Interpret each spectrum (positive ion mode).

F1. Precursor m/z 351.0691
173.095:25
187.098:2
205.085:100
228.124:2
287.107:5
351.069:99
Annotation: No annotation. RT = 4.8 min

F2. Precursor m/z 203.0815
77.036:2
111.044:2
171.055:100 = C10H7N2O+ loss of CH4O
203.082:54 = precursor
Annotation: Likely formula C11H10N2O2 ([M+H]+, ion C11H11N2O2+). (p = 0.90). RT = 4.8 min

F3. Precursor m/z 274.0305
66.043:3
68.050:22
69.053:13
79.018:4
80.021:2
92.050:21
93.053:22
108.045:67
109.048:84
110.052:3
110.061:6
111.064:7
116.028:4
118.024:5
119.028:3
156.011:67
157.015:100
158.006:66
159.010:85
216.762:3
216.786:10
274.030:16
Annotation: Low-mass fragments fit 92.050 C6H6N+. RT = 4.9 min

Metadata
MS platform: Q Exactive HF
Preparation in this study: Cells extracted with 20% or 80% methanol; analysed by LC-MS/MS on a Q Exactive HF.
Run details: run type: pooled QC
Title: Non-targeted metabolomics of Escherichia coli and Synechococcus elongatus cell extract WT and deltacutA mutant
Keywords: CutA, PII-like
Accession: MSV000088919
